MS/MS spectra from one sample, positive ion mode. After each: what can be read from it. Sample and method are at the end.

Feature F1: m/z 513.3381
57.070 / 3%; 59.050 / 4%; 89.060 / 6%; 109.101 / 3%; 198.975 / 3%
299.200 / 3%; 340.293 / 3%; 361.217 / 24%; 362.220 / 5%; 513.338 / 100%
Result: Low-mass fragments fit 109.101 C8H13+, 89.060 C4H9O2+, 59.050 C3H7O+, 57.070 C4H9+. Often a marker: 89.060 (polyethylene glycol unit); isomers are possible. Formula: undetermined. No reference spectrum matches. Retention time: 5.6 min.

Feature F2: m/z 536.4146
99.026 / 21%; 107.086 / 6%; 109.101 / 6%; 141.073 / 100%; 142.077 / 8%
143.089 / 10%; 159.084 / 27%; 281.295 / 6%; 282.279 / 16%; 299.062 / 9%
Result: Best ion formula, uncertain: C28H58NO8+. This ion alone may not settle the call. Some main peaks are unassigned, so the spectrum may be mixed. Retention time: 5.6 min.

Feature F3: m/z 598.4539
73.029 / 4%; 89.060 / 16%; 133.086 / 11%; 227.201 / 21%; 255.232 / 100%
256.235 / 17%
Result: Assigned ions: 255.232 C16H31O2+, 227.201 C14H27O2+, 133.086 C6H13O3+, 89.060 C4H9O2+, 73.029 C3H5O2+. Likely CCCCCCCCCCCCCC(=O)OCCOCCOCCOCCOCCOCCOCCOCCO or a close isomer (C30H60O10, [M+NH4]+). Class: Fatty Acyls. Retention time: 5.6 min.
Possible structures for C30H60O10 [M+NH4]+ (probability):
- CCCCCCCCCCCCCC(=O)OCCOCCOCCOCCOCCOCCOCCOCCO: 0.71
- not listed: 0.29

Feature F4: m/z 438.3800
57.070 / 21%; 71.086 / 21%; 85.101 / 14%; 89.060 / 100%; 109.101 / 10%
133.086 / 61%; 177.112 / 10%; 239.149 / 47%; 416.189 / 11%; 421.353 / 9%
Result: C23H52NO6+; most likely C23H48O6 as [M+NH4]+. No structure assigned. Retention time: 5.6 min.
Possible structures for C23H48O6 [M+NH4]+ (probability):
- 2-[2-[2-[2-(2-tridecoxyethoxy)ethoxy]ethoxy]ethoxy]ethanol, CCCCCCCCCCCCCOCCOCCOCCOCCOCCO: 0.13
- CCCCCCCCCCCC(C)OCCOCCOCCOCCOCCO (in silico): 0.08
- CCCCCCCC(CCCCC)OCCOCCOCCOCCOCCO: 0.03
- not listed: 0.76

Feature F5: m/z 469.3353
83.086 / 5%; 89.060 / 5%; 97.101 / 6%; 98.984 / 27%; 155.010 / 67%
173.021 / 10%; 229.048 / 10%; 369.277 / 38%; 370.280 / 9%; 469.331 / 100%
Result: Low-mass fragments fit 97.101 C7H13+, 89.060 C4H9O2+, 83.086 C6H11+. Formula: undetermined. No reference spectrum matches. Retention time: 5.6 min.

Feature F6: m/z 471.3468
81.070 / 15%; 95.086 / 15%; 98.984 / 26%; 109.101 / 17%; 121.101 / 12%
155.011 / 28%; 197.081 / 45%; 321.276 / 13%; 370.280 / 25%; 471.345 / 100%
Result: Composition C30H47O4+; not identified further. A better scan would help confirm this. Retention time: 5.6 min.

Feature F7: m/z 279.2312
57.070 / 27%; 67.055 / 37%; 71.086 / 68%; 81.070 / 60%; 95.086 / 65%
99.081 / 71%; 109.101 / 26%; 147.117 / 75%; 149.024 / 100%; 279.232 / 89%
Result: Assigned ions: 147.117 C11H15+, 99.081 C6H11O+, 95.086 C7H11+, 71.086 C5H11+. Composition C18H31O2+; not identified further. Class: Fatty Acyls. Retention time: 5.6 min.

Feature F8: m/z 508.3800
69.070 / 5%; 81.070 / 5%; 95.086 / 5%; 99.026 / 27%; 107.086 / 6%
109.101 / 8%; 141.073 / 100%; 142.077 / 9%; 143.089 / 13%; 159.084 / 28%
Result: Low-mass fragments fit 109.101 C8H13+, 107.086 C8H11+. Tentative formulas, best first: C30H54NO3S+ (100% of fragment height). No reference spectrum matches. Retention time: 5.6 min.

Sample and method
Source: Rattus norvegicus
Instrument: Q Exactive
Preparation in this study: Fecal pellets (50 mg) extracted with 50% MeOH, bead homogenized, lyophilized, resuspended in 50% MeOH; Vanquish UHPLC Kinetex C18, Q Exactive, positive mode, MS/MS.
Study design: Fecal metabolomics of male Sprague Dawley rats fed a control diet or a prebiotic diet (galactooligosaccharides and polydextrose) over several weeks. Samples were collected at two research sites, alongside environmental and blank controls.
Material: feces
Study: ONR RatStudy
